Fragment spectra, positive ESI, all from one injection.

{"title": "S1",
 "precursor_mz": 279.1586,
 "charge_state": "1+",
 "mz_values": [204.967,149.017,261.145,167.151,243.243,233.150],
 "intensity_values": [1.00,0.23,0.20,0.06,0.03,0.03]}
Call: Ion formula C16H23O4+; adduct and structure open. A better scan would help confirm this. Some main peaks are unassigned, so the spectrum may be mixed. Elutes at 17.5 min.

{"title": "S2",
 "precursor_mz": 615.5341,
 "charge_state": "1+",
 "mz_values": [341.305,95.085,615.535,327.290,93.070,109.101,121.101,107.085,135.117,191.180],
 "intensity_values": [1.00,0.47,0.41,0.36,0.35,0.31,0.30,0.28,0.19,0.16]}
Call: Ion formula probably C40H71O4+. Class: Glycerolipids. Elutes at 17.7 min.
Peaks: 93.070 = C7H9+ | 95.085 = C7H11+ | 107.085 = C8H11+ | 109.101 = C8H13+ | 121.101 = C9H13+ | 135.117 = C10H15+ | 191.180 = C14H23+ | 327.290 = C20H39O3+ | 341.305 = C21H41O3+ | 615.535 = C40H71O4+ precursor

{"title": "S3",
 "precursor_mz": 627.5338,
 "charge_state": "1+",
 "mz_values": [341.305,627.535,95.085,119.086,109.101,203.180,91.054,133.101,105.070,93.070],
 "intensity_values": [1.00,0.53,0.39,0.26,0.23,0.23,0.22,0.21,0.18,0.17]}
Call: Ion formula probably C41H71O4+. Elutes at 17.8 min.
Peaks: 91.054 = C7H7+ | 93.070 = C7H9+ | 95.085 = C7H11+ | 105.070 = C8H9+ | 109.101 = C8H13+ | 119.086 = C9H11+ | 133.101 = C10H13+ | 203.180 = C15H23+ | 341.305 = C21H41O3+ | 627.535 = C41H71O4+ precursor

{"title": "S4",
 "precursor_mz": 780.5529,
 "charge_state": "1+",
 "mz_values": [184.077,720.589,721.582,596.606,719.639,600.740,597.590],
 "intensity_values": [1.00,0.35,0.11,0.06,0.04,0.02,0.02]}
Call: Probably PC 36:5, C44H78NO8P, as [M+H]+. Elutes at 17.9 min.
Peaks: 184.077 = C12H10NO+

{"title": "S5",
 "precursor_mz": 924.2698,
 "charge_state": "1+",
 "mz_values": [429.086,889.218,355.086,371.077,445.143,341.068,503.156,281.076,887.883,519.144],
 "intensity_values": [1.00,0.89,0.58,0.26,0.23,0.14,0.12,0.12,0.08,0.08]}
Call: Reads as siloxane background ion. A better scan would help confirm this. Elutes at 17.9 min.

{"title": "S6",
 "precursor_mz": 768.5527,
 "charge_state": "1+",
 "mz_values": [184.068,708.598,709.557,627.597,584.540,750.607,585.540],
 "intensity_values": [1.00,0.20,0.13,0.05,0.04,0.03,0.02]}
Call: Ion formula probably C43H79NO8P+. A better scan would help confirm this. Some main peaks are unassigned, so the spectrum may be mixed. Elutes at 18.1 min.

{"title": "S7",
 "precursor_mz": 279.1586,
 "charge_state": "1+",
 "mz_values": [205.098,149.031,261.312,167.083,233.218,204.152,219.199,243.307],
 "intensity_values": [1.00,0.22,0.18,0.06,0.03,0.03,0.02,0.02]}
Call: Ion formula C16H23O4+; adduct and structure open. A better scan would help confirm this. Some main peaks are unassigned, so the spectrum may be mixed. Elutes at 18.2 min.

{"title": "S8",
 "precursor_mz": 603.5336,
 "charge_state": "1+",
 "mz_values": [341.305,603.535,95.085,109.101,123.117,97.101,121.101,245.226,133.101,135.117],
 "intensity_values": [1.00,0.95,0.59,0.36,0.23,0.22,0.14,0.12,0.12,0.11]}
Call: Ion formula probably C39H71O4+. Elutes at 18.3 min.
Peaks: 95.085 = C7H11+ | 97.101 = C7H13+ | 109.101 = C8H13+ | 121.101 = C9H13+ | 123.117 = C9H15+ | 133.101 = C10H13+ | 135.117 = C10H15+ | 245.226 = C18H29+ | 341.305 = C21H41O3+ | 603.535 = C39H71O4+ precursor

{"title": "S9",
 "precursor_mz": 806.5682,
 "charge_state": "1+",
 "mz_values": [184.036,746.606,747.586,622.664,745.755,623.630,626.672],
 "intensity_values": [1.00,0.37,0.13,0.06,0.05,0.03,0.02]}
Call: Ion formula probably C46H81NO8P+. Elutes at 18.4 min.
Peaks: 184.036 = C8H8O5+•

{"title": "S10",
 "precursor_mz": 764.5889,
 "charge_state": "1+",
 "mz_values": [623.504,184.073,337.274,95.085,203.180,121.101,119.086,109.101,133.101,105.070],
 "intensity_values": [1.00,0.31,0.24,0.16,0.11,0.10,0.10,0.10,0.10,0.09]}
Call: By mass alone: 133.101 C10H13+, 121.101 C9H13+, 119.086 C9H11+, 109.101 C8H13+, 105.070 C8H9+, 95.085 C7H11+. Elutes at 18.5 min.

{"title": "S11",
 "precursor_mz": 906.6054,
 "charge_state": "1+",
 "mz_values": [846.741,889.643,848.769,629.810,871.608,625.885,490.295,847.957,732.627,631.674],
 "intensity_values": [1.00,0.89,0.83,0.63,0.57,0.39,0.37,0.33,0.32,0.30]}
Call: Ion formula probably C47H89NO13P+. A better scan would help confirm this. Some main peaks are unassigned, so the spectrum may be mixed. Elutes at 18.7 min.

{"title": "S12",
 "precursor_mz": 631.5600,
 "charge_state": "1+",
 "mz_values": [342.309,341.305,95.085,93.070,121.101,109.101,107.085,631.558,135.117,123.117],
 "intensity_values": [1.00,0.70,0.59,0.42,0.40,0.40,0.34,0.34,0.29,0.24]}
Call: By mass alone: 135.117 C10H15+, 123.117 C9H15+, 121.101 C9H13+, 109.101 C8H13+, 107.085 C8H11+, 95.085 C7H11+, 93.070 C7H9+. Elutes at 18.7 min.

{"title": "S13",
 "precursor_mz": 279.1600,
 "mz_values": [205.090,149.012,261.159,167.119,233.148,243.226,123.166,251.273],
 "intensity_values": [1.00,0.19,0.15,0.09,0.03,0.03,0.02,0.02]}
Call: Ion formula probably C16H23O4+. Some main peaks are unassigned, so the spectrum may be mixed. Elutes at 18.8 min.

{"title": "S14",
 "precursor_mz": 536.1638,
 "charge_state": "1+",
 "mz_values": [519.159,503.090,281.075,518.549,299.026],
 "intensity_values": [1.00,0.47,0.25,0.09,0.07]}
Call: Reads as siloxane background ion. A better scan would help confirm this. Elutes at 18.9 min.

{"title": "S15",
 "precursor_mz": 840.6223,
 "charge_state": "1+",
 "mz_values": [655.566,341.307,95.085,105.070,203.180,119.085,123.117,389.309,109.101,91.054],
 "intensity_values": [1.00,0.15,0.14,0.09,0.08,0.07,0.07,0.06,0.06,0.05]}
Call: By mass alone: 123.117 C9H15+, 119.085 C9H11+, 109.101 C8H13+, 105.070 C8H9+, 95.085 C7H11+, 91.054 C7H7+. Elutes at 19.0 min.

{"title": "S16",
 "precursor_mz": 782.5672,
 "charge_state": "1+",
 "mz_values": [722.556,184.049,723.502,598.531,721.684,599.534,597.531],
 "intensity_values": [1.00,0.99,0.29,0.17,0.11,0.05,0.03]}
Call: Ion formula probably C44H81NO8P+. A better scan would help confirm this. Elutes at 19.3 min.

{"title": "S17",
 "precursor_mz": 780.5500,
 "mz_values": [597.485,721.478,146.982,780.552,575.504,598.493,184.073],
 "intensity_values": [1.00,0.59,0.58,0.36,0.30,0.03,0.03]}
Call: Ion C42H80NNaO8P+, likely [M+Na]+ of C42H80NO8P; structure open. Elutes at 19.3 min.
Peaks: 146.982 = C2H5NaO4P+ | 575.504 = C37H67O4+ | 721.478 = C39H71NaO8P+ loss of C3H9N | 780.552 = C42H80NNaO8P+ precursor

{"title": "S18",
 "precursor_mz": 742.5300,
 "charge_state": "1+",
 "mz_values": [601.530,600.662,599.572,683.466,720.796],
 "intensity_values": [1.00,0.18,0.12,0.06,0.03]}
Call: Ion formula probably C41H75NO8P+. What was isolated is the M+2 isotope of that ion. Elutes at 19.4 min.

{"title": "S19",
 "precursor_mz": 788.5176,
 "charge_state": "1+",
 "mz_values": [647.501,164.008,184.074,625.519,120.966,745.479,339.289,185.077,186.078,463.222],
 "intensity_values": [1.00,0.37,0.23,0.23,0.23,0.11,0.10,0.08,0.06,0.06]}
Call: Ion formula probably C43H76NNaO8P+. Class: Glycerophospholipids. Elutes at 19.7 min.
Peaks: 164.008 = C2H8NNaO4P+ | 339.289 = C21H39O3+ | 463.222 = C23H37NaO6P+ | 647.501 = C41H68NaO4+ loss of C2H8NO4P | 745.479 = C41H71NaO8P+ loss of C2H5N

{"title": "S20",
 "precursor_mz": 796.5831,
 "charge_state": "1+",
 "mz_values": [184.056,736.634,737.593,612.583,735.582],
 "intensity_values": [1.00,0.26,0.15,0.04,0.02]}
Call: Ion formula probably C45H83NO8P+. Some main peaks are unassigned, so the spectrum may be mixed. Elutes at 19.9 min.

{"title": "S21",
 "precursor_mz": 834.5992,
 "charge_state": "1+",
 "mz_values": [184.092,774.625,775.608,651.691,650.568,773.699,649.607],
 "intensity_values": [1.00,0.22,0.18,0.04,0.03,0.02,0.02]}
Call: Ion formula probably C48H85NO8P+. Some main peaks are unassigned, so the spectrum may be mixed. Elutes at 20.0 min.

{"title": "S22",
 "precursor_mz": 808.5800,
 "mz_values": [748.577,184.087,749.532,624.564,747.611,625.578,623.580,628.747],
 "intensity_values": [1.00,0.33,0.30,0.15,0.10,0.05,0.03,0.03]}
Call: Ion formula probably C46H83NO8P+. A better scan would help confirm this. Elutes at 20.0 min.
Peaks: 184.087 = C13H12O+• | 625.578 = C39H77O5+ loss of C7H6NO3P | 748.577 = C45H81O6P+•

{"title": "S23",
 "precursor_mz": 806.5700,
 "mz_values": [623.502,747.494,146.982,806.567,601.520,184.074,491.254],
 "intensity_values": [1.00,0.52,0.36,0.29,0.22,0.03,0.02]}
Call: Probably PC 36:3, C44H82NO8P, as [M+Na]+. Elutes at 20.0 min.
Peaks: 146.982 = C2H5NaO4P+ | 601.520 = C39H69O4+ | 747.494 = C41H73NaO8P+ loss of C3H9N | 806.567 = C44H82NNaO8P+ precursor

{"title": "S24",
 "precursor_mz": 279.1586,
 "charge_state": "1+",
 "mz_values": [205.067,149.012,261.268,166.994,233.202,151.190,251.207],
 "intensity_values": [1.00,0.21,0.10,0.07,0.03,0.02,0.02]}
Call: Ion formula C16H23O4+; adduct and structure open. A better scan would help confirm this. Some main peaks are unassigned, so the spectrum may be mixed. Elutes at 20.1 min.

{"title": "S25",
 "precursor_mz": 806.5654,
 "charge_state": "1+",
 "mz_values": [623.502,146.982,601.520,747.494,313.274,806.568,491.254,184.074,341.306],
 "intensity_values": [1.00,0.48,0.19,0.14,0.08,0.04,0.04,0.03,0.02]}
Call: Ion formula probably C44H82NNaO8P+. A better scan would help confirm this. Elutes at 20.5 min.
Peaks: 146.982 = C2H5NaO4P+ | 313.274 = C19H37O3+ | 601.520 = C39H69O4+ | 747.494 = C41H73NaO8P+ loss of C3H9N | 806.568 = C44H82NNaO8P+ precursor

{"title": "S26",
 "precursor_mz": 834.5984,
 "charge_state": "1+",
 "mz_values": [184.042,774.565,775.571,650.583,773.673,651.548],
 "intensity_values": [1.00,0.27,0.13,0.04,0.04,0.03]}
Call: Ion formula C48H85NO8P+; adduct and structure open. A better scan would help confirm this. Elutes at 20.6 min.

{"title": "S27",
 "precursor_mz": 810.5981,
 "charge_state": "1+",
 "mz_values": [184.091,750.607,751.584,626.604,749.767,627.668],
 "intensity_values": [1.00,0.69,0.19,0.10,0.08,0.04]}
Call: Ion formula probably C46H85NO8P+. Some main peaks are unassigned, so the spectrum may be mixed. Elutes at 20.8 min.

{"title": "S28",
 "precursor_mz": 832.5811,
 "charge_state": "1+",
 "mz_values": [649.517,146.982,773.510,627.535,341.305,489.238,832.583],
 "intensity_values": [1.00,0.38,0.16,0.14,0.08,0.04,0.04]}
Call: Tentatively the lipid PC 38:4 (C46H84NO8P, [M+Na]+). Elutes at 20.9 min.
Peaks: 146.982 = C2H5NaO4P+ | 341.305 = C21H41O3+ | 489.238 = C25H39NaO6P+ | 627.535 = C41H71O4+ | 773.510 = C43H75NaO8P+ loss of C3H9N | 832.583 = C46H84NNaO8P+ precursor

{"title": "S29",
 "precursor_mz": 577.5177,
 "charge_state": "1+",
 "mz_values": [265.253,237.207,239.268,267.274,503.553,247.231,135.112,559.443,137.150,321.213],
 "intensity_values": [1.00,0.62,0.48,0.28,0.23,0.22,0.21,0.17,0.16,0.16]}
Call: Ion formula C37H69O4+; adduct and structure open. Elutes at 21.1 min.

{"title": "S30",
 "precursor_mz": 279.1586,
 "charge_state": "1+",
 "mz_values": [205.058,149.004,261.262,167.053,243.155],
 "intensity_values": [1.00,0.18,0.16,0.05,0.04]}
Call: Ion formula C16H23O4+; adduct and structure open. A better scan would help confirm this. Some main peaks are unassigned, so the spectrum may be mixed. Elutes at 21.2 min.

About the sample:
Sample origin: Homo sapiens
Acquired on: LTQ Orbitrap Velos
Study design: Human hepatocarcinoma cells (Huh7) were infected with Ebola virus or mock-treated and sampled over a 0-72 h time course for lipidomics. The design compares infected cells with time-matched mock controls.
Material: hepatocarcinoma cell line cells
Method: lipidomics LC-MS/MS positive mode, LTQ Orbitrap Velos
Extract: chloroform/methanol lipid phase (MPLEx)
Treatment: Ebola virus infection
Time: 24 h
Dataset: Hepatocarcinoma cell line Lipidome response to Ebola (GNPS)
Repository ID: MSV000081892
